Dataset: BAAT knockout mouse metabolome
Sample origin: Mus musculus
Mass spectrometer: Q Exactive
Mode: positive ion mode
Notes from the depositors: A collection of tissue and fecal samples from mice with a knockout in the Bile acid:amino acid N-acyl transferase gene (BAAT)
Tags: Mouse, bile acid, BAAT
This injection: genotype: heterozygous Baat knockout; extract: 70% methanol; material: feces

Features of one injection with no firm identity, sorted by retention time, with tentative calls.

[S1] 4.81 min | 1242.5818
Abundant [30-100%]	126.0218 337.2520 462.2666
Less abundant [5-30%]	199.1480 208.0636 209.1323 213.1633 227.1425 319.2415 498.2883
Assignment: No confident formula. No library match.

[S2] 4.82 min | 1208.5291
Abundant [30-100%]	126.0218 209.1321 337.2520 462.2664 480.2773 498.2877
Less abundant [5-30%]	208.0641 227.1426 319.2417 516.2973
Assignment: No confident formula. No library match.

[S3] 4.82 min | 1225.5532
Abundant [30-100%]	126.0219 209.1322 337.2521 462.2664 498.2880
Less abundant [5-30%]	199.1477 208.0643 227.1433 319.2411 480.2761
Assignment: No confident formula. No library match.

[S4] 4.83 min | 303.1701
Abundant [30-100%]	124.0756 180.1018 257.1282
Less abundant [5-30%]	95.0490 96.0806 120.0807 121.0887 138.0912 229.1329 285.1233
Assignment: Best ion formula, uncertain: C17H23N2O3+.
Assigned peaks: m/z 257.1282 C15H17N2O2+; m/z 229.1329 C14H17N2O+; m/z 180.1018 C10H14NO2+; m/z 138.0912 C8H12NO+; m/z 124.0756 C7H10NO+; m/z 120.0807 C8H10N+; m/z 96.0806 C6H10N+; m/z 95.0490 C6H7O+

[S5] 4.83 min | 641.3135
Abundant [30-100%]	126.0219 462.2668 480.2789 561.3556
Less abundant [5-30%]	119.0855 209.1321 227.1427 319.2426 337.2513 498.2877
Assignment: Mass differences fit SO3 to 561.3556. Low-mass fragments fit 119.0855 C9H11+. No confident formula. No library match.

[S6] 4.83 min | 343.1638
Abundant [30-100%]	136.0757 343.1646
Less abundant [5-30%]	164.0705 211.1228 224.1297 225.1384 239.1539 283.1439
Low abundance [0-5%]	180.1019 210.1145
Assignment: Best ion formula, uncertain: C19H23N2O4+. Possibly formed in the source.
Assigned peaks: m/z 343.1646 C19H23N2O4+ precursor; m/z 283.1439 C17H19N2O2+; m/z 239.1539 C16H19N2+; m/z 225.1384 C15H17N2+; m/z 224.1297 C15H16N2+•; m/z 211.1228 C14H15N2+; m/z 210.1145 C14H14N2+•; m/z 180.1019 C10H14NO2+; m/z 164.0705 C9H10NO2+; m/z 136.0757 C8H10NO+

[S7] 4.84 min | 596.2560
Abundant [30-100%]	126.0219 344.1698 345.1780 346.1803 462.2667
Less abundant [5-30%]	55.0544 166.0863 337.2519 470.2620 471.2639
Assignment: Tentatively 3-Sulfocholyltaurine, CC(CCC(=O)NCCS(=O)(=O)O)C1CCC2C3C(O)CC4CC(OS(=O)(=O)O)CCC4(C)C3CC(O)C12C or a related isomer (C26H45NO10S2, [M+H]+). Class: Steroids and steroid derivatives.
Ranked candidates for C26H45NO10S2 [M+H]+: 3-Sulfocholyltaurine, CC(CCC(=O)NCCS(=O)(=O)O)C1CCC2C3C(O)CC4CC(OS(=O)(=O)O)CCC4(C)C3CC(O)C12C: 13%; CC(CCC(=O)NCCS(=O)(=O)O)C1CCC2C3C(OS(=O)(=O)O)CC4CC(O)CCC4(C)C3CC(O)C12C: 6%; CC(CCC(=O)NCCS(=O)(=O)O)C1CCC2C3C(OS(=O)(=O)O)C(O)C4CC(O)CCC4(C)C3CCC12C: 3%; none of these: 78%
Assigned peaks: m/z 471.2639 C24H41NO6S+•; m/z 337.2519 C24H33O+; m/z 166.0863 C9H12NO2+; m/z 126.0219 C2H8NO3S+; m/z 55.0544 C4H7+

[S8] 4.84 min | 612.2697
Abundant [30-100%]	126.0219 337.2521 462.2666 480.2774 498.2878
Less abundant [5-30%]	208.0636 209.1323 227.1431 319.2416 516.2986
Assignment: Likely formula C26H43NO10S2 ([M+NH4]+, ion C26H47N2O10S2+). What was isolated is the M+1 isotope of that ion.
